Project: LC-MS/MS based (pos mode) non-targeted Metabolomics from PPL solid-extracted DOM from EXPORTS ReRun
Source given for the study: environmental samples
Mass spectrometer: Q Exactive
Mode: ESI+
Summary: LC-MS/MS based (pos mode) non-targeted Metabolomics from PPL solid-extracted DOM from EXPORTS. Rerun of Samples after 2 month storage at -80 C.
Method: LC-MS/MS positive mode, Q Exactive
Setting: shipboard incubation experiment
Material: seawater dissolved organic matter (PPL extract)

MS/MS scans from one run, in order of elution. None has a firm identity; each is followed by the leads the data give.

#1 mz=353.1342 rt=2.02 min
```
74.097 <41%> C4H12N+
171.081 <20%> C12H11O+
173.095 <27%>
175.075 <22%>
187.074 <22%>
189.091 <22%> C12H13O2+
215.106 <20%> C14H15O2+
219.114 <98%> C12H15N2O2+
219.243 <33%>
243.103 <26%> C15H15O3+
246.112 <24%> C14H16NO3+
271.097 <23%>
289.113 <31%>
293.110 <22%>
307.128 <34%>
317.112 <26%>
335.124 <100%> C16H19N2O6+
353.130 <79%>
```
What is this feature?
Tentative composition C16H21N2O7+. This scan alone may not settle the call.

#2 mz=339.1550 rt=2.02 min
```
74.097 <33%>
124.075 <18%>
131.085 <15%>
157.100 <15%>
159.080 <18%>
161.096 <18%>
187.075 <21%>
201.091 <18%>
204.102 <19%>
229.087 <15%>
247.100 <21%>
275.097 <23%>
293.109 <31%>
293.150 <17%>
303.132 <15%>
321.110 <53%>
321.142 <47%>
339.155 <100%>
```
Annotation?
Tentative composition C16H23N2O6+. Another ion of the same compound would help confirm this.

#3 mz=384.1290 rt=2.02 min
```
57.070 <11%> C4H9+
74.097 <100%> C4H12N+
110.060 <4%> C6H8NO+
124.076 <5%> C7H10NO+
153.054 <4%> C8H9O3+
159.079 <5%>
201.090 <5%>
220.055 <13%>
232.098 <5%> C13H14NO3+
248.093 <5%> C13H14NO4+
274.106 <5%>
302.104 <8%> C16H16NO5+
312.199 <8%>
320.114 <10%> C16H18NO6+
348.109 <8%> C17H18NO7+
349.093 <6%> C17H17O8+
366.119 <14%> C17H20NO8+
384.124 <9%>
```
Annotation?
Tentative composition C17H22NO9+. This scan alone may not settle the call.

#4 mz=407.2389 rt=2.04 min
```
57.071 <10%> C4H9+
74.097 <100%> C4H12N+
83.050 <8%> C5H7O+
86.061 <7%> C4H8NO+
89.060 <35%> C4H9O2+
111.044 <11%> C6H7O2+
125.000 <17%>
125.060 <8%> C7H9O2+
128.071 <11%> C6H10NO2+
133.086 <8%> C6H13O3+
142.086 <6%> C7H12NO2+
152.070 <5%> C8H10NO2+
184.097 <7%> C9H14NO3+
202.107 <18%> C9H16NO4+
315.088 <4%>
319.134 <6%>
389.084 <4%>
389.132 <8%>
```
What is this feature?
Tentative composition C18H35N2O8+. Another ion of the same compound would help confirm this.

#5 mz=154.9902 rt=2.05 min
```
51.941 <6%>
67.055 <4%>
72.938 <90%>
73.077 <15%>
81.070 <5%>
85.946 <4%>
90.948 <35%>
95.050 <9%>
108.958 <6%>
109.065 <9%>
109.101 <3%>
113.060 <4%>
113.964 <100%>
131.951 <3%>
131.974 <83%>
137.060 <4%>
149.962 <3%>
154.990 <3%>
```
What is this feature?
Reads as inorganic or metal-containing ion.

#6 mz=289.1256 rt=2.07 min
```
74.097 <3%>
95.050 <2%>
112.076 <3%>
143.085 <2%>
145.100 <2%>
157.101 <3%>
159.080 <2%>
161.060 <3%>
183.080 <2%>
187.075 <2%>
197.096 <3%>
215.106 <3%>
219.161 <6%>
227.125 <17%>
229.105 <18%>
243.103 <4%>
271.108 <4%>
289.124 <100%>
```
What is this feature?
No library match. Formula: undetermined. Neutral losses: C2H4O2 to 229.105. By mass alone: 112.076 C6H10NO+, 95.050 C6H7O+, 74.097 C4H12N+.

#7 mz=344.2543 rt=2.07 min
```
57.071 <11%> C4H9+
74.097 <100%> C4H12N+
86.061 <34%> C4H8NO+
87.045 <10%> C4H7O2+
89.060 <9%>
100.112 <92%> C6H14N+
101.060 <30%> C5H9O2+
150.092 <14%> C9H12NO+
178.087 <34%> C10H12NO2+
196.096 <9%>
209.165 <14%> C12H21N2O+
214.144 <14%> C11H20NO3+
227.175 <11%> C12H23N2O2+
228.122 <11%>
231.171 <8%> C11H23N2O3+
245.081 <8%>
291.089 <9%>
344.256 <82%> C17H34N3O4+ precursor
```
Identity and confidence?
Likely formula C17H33N3O4 ([M+H]+, ion C17H34N3O4+).

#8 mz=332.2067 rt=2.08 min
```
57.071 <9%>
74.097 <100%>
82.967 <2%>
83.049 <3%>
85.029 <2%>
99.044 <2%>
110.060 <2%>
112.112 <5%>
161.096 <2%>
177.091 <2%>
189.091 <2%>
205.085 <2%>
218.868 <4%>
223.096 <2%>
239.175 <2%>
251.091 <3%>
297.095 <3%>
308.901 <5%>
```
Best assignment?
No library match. Tentative formulas, best first: C16H30NO6+ (score 0.61, explains 43%). If C16H30NO6+: peaks explained: 112.112 C7H14N+, 74.097 C4H12N+, 57.071 C4H9+.

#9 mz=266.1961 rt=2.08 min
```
57.071 <10%> C4H9+
74.097 <100%>
160.075 <2%>
174.090 <2%>
176.107 <2%>
178.087 <1%>
178.159 <10%>
192.102 <3%>
202.087 <2%>
202.123 <1%>
206.081 <2%>
206.118 <2%>
216.102 <1%>
220.095 <4%>
220.134 <2%>
234.111 <4%>
248.089 <4%>
248.128 <7%>
```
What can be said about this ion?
Tentative composition C12H28NO5+. This spectrum alone may not be enough to confirm it.

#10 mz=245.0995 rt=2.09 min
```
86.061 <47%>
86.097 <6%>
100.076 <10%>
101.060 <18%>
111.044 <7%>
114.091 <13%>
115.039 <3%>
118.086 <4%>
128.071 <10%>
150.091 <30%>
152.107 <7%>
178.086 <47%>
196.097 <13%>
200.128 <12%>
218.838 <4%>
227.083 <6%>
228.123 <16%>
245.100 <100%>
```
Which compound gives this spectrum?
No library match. Formula: undetermined. By mass alone: 152.107 C9H14NO+, 150.091 C9H12NO+, 128.071 C6H10NO2+, 114.091 C6H12NO+, 101.060 C5H9O2+, 100.076 C5H10NO+, 86.097 C5H12N+, 86.061 C4H8NO+.

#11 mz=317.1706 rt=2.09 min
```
74.097 <3%>
86.061 <100%> C4H8NO+
87.045 <5%> C4H7O2+
102.092 <3%>
103.095 <2%>
104.071 <3%>
111.044 <7%> C6H7O2+
129.055 <2%>
150.091 <14%> C9H12NO+
152.107 <3%>
157.101 <2%>
168.102 <2%>
178.086 <14%>
186.113 <4%> C9H16NO3+
196.097 <3%>
214.107 <6%> C10H16NO4+
219.249 <3%>
271.100 <2%>
```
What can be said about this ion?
Tentatively 4-{5-[(3-carboxypropyl)carbamoyl]pentanamido}butanoic acid, O=C(O)CCCNC(=O)CCCCC(=O)NCCCC(=O)O (C14H24N2O6, [M+H]+).
Possible structures for C14H24N2O6 [M+H]+ (probability): 4-{5-[(3-carboxypropyl)carbamoyl]pentanamido}butanoic acid, O=C(O)CCCNC(=O)CCCCC(=O)NCCCC(=O)O (55%) | none of these (45%)

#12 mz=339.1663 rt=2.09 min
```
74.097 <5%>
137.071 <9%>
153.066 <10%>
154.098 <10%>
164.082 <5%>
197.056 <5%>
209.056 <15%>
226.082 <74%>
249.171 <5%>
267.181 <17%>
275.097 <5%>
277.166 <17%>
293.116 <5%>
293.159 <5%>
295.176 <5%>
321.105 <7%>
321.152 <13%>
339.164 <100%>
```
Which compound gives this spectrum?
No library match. Tentative formulas, best first: C15H23N4O5+ (score 0.80, explains 50%). Top candidate: [M+H]+ of C15H22N4O5. If C15H23N4O5+: peaks explained: 277.166 C14H21N4O2+, 249.171 C13H21N4O+, 226.082 C9H12N3O4+, 209.056 C9H9N2O4+, 197.056 C8H9N2O4+, 164.082 C8H10N3O+, 154.098 C7H12N3O+, 153.066 C7H9N2O2+, 137.071 C7H9N2O+, 74.097 C4H12N+.

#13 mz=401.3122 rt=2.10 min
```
74.097 <65%> C4H12N+
96.081 <11%> C6H10N+
100.113 <34%> C6H14N+
112.112 <100%> C7H14N+
114.092 <78%> C6H12NO+
128.071 <10%> C6H10NO2+
161.060 <9%> C10H9O2+
175.075 <6%> C11H11O2+
201.091 <7%> C13H13O2+
206.116 <8%>
209.164 <6%>
223.892 <9%>
224.128 <11%>
227.173 <11%>
239.175 <13%>
241.153 <19%>
369.286 <86%> C19H37N4O3+
383.123 <8%>
```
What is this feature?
Likely formula C20H40N4O4 ([M+H]+, ion C20H41N4O4+). This scan alone may not settle the call.

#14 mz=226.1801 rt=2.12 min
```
67.054 <1%>
81.070 <1%> C6H9+
84.081 <28%> C5H10N+
93.070 <1%> C7H9+
98.096 <2%> C6H12N+
124.076 <3%> C7H10NO+
136.076 <1%>
138.091 <1%> C8H12NO+
152.070 <1%>
166.086 <2%>
180.102 <2%>
190.086 <1%>
194.082 <1%>
198.148 <1%>
208.060 <2%>
208.096 <2%>
208.170 <2%> C13H22NO+
226.180 <100%> C13H24NO2+ precursor
```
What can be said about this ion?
Tentative composition C13H24NO2+.

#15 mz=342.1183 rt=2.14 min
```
57.071 <13%> C4H9+
74.097 <95%> C4H12N+
98.097 <21%> C6H12N+
100.113 <100%> C6H14N+
198.150 <29%>
200.139 <12%>
209.164 <22%>
219.089 <25%> C12H13NO3+•
226.144 <28%> C12H20NO3+
227.175 <13%>
236.091 <11%>
250.107 <11%>
278.102 <24%> C14H16NO5+
296.112 <19%>
306.097 <15%>
312.265 <11%>
324.107 <28%>
324.264 <27%>
```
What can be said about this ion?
Likely formula C15H19NO8 ([M+H]+, ion C15H20NO8+).
